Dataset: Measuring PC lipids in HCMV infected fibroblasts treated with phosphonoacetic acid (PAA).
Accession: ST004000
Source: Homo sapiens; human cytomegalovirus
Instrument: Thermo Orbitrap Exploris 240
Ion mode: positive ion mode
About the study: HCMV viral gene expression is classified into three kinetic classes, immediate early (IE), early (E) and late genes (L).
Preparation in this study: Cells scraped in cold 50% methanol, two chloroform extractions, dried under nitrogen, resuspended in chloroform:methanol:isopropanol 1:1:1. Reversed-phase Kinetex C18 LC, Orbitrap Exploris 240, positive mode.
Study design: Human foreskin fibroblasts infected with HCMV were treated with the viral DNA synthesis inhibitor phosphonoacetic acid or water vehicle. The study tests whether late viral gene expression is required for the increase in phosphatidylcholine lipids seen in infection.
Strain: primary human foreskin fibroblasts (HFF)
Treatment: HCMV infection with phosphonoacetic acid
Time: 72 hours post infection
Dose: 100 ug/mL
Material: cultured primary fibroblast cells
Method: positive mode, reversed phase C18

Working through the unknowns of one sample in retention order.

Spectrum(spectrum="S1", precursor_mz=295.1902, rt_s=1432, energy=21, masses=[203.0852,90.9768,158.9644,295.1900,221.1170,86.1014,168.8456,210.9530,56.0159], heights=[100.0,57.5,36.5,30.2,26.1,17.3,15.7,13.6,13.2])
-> The ion is C17H27O4+. Another ion of the same compound would help confirm this. Some main peaks are unassigned, so the spectrum may be mixed. The spectrum may be mixed.

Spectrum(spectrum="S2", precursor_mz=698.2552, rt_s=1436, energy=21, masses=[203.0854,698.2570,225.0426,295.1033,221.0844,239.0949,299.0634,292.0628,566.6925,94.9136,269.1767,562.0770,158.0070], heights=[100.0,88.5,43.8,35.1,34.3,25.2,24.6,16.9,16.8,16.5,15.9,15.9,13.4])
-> Reads as siloxane background ion. A better scan would help confirm this.

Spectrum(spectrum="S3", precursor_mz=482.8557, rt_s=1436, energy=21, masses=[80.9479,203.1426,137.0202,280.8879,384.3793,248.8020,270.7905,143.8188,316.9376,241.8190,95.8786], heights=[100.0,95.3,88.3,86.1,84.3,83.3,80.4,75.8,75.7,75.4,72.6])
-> Reads as inorganic or metal-containing ion.

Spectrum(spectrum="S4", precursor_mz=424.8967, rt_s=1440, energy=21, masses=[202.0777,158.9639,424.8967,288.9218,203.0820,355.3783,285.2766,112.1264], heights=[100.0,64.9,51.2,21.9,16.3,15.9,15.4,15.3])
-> Reads as inorganic or metal-containing ion. A better scan would help confirm this.

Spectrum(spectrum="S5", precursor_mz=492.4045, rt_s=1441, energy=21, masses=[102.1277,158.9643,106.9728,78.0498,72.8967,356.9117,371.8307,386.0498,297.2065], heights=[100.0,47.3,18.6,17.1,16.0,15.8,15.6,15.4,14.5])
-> Tentative composition C30H54NO4+. Some main peaks are unassigned, so the spectrum may be mixed.

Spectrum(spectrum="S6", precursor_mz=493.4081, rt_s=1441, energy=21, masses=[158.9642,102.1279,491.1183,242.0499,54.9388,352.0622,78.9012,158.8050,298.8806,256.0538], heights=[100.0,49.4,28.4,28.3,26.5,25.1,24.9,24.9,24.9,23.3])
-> Tentative composition C30H54NO4+. What was isolated is the M+1 isotope of that ion. The spectrum may be mixed.

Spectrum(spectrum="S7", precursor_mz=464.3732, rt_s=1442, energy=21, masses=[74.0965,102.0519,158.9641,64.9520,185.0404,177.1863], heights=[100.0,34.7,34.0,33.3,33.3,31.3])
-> Tentative composition C28H50NO4+.

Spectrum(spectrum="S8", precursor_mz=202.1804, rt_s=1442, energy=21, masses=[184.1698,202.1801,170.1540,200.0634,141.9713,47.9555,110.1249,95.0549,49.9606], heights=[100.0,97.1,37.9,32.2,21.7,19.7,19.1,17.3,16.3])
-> Ion C11H24NO2+, likely [M+H]+ of C11H23NO2; structure open. A better scan would help confirm this.
Peak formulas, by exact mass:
- 202.1801 C11H24NO2+ precursor
- 184.1698 C11H22NO+ (loss of H2O)
- 170.1540 C10H20NO+ (loss of CH4O)
Chance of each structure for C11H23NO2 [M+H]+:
- 11-aminoundecanoicacid, NCCCCCCCCCCC(=O)O, p=0.26
- not listed, p=0.74

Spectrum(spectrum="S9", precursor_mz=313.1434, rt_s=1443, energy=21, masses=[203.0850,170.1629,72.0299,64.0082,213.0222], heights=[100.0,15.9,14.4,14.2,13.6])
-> Tentative composition C19H21O4+.
Peak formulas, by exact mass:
- 203.0850 C16H11+

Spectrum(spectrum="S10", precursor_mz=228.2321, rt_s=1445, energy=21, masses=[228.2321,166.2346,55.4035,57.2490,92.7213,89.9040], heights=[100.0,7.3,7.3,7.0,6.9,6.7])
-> Tentative composition C14H30NO+. A better scan would help confirm this.

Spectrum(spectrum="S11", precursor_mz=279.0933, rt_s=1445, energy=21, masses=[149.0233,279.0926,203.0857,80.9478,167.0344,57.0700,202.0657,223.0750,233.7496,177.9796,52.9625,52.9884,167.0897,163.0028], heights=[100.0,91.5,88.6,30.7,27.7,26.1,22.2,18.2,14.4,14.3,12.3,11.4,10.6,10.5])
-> Tentative composition C18H16OP+. The call may need more than this one scan. Some main peaks are unassigned, so the spectrum may be mixed. The spectrum may be mixed.

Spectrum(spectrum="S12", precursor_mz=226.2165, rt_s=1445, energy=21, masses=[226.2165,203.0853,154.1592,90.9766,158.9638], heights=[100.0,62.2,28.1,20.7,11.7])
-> Tentative composition C14H28NO+. A better scan would help confirm this. The spectrum may be mixed.

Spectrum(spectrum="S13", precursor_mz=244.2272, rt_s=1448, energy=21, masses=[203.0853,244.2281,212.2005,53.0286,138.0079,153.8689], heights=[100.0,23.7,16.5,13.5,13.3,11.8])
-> Tentative composition C14H30NO2+. Some main peaks are unassigned, so the spectrum may be mixed.

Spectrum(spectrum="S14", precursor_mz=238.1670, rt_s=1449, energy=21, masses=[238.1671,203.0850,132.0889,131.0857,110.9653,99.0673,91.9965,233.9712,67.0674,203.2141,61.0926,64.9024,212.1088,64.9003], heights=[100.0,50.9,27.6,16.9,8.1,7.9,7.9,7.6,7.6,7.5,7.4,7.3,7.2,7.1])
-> The ion is C18H21+. What was isolated is the M+1 isotope of that ion.

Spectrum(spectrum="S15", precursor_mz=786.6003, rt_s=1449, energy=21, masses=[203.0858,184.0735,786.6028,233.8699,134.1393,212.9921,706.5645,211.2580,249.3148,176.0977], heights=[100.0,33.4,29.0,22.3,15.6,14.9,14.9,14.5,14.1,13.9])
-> Tentative composition C44H85NO8P+. Likely class: Glycerophospholipids.
Peak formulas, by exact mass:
- 786.6028 C44H85NO8P+ precursor
- 706.5645 C43H79O5P+•
- 203.0858 C16H11+
- 184.0735 C5H15NO4P+

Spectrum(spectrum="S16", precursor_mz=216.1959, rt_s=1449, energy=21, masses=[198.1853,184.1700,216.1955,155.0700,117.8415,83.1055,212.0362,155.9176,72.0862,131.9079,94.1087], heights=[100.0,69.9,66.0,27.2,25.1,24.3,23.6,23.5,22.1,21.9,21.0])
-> The ion is C12H26NO2+. A better scan would help confirm this.

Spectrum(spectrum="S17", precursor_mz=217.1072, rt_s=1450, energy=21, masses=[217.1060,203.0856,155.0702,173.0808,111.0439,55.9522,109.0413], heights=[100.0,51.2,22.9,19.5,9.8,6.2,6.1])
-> Tentative composition C10H17O5+. The call may need more than this one scan.

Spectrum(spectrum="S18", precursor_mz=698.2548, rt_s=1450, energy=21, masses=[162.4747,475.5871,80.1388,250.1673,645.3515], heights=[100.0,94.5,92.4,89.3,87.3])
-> Reads as siloxane background ion. A better scan would help confirm this.

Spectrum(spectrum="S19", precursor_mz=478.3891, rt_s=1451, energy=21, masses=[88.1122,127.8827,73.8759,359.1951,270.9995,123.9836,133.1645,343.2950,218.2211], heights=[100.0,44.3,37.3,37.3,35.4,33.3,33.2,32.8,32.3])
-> Tentative composition C29H52NO4+. Some main peaks are unassigned, so the spectrum may be mixed.

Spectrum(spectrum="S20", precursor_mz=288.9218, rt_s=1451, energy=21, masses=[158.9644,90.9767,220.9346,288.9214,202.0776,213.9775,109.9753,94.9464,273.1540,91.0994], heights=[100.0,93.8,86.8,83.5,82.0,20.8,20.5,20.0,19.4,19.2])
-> Reads as inorganic or metal-containing ion.

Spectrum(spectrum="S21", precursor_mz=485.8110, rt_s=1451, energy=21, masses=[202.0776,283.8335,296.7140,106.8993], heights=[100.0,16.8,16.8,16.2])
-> Reads as inorganic or metal-containing ion. A better scan would help confirm this.

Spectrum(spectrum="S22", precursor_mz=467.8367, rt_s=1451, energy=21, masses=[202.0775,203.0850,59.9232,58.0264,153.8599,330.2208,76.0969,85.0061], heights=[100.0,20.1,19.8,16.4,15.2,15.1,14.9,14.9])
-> Reads as inorganic or metal-containing ion. A better scan would help confirm this.
